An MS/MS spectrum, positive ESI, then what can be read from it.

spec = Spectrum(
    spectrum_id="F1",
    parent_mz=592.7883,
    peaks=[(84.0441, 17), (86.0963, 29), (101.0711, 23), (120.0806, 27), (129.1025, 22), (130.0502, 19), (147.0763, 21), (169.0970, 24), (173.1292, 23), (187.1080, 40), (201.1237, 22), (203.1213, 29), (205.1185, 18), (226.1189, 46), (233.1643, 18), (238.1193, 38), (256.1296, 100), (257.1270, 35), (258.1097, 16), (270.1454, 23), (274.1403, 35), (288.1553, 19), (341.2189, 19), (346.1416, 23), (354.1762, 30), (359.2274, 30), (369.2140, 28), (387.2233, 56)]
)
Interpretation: Low-mass fragments fit 147.0763 C5H11N2O3+, 130.0502 C5H8NO3+, 101.0711 C4H9N2O+, 86.0963 C5H12N+, 84.0441 C4H6NO+. Often a marker: 86.0963 (leucine or isoleucine immonium), 84.0441 (glutamate or glutamine fragment); isomers are possible. tR 3.5 min.

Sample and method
Species: Kyphosus
Mass spectrometer: maXis
Study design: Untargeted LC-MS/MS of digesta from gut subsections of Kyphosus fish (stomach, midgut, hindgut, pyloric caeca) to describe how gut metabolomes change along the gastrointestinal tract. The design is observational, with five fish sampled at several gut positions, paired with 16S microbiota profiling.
Gut section: stomach
Extract: 50% MeOH/H2O
Material: gut digesta
Method: polar C18, ESI positive, DDA, maXis HD
Study: Fishgut Samples from Kona June 2019
